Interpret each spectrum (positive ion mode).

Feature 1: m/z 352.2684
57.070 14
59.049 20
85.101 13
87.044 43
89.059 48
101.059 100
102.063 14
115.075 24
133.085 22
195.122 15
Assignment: C17H38NO6+; most likely C17H34O6 as [M+NH4]+. No structure assigned. Estimated probability 0.90. Retention 15.4 min.
Fragment ions: 57.070 C4H9+; 59.049 C3H7O+; 85.101 C6H13+; 87.044 C4H7O2+; 89.059 C4H9O2+; 101.059 C5H9O2+; 115.075 C6H11O2+; 133.085 C6H13O3+; 195.122 C8H19O5+

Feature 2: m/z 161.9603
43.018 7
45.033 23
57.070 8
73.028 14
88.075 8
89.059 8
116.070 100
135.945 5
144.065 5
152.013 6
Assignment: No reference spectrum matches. Formula: undetermined. Retention 15.5 min.

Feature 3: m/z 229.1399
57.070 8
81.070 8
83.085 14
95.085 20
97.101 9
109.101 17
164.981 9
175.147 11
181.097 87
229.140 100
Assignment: Best ion formula, uncertain: C10H22NaO4+. The call may need more than this one scan. Retention 15.5 min.

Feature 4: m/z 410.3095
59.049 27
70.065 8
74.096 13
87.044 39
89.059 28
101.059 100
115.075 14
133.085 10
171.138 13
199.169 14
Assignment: Best ion formula, uncertain: C20H44NO7+. Estimated probability 0.55. Retention 15.5 min.
Fragment ions: 59.049 C3H7O+; 87.044 C4H7O2+; 89.059 C4H9O2+; 101.059 C5H9O2+; 115.075 C6H11O2+; 133.085 C6H13O3+; 171.138 C10H19O2+; 199.169 C12H23O2+

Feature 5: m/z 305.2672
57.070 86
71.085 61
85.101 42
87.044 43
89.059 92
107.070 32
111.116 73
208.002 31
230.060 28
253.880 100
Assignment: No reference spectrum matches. Formula: undetermined. Small ions: 107.070 C4H11O3+, 89.059 C4H9O2+, 87.044 C4H7O2+, 85.101 C6H13+, 71.085 C5H11+, 57.070 C4H9+. Commonly read as 89.059 (polyethylene glycol unit), though other structures fit. Retention 15.5 min.

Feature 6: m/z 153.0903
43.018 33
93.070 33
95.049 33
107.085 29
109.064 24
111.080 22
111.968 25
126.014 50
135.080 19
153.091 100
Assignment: C9H13O2+; most likely C9H12O2 as [M+H]+. No structure assigned. Estimated probability 0.94. Retention 15.5 min.
Fragment ions: 43.018 C2H3O+; 93.070 C7H9+ loss of C2H4O2; 95.049 C6H7O+ loss of C3H6O; 107.085 C8H11+ loss of CH2O2; 109.064 C7H9O+ loss of C2H4O; 111.080 C7H11O+ loss of C2H2O; 135.080 C9H11O+ loss of H2O; 153.091 C9H13O2+ precursor

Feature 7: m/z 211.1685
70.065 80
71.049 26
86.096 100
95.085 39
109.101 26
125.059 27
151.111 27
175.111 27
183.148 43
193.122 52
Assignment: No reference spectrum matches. Formula: undetermined. Small ions: 151.111 C10H15O+, 125.059 C7H9O2+, 109.101 C8H13+, 95.085 C7H11+, 71.049 C4H7O+. Retention 15.5 min.

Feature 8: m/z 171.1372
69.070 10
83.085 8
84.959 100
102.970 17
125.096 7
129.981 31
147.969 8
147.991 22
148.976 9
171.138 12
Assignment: C10H19O2+; most likely C10H18O2 as [M+H]+. No structure assigned. Much of the strong signal is not assigned to this ion. Retention 15.5 min.

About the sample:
Organism or sample type: Archangium primigenium
Mass spectrometer: Orbitrap Fusion
Method: Orbitrap Fusion
Study: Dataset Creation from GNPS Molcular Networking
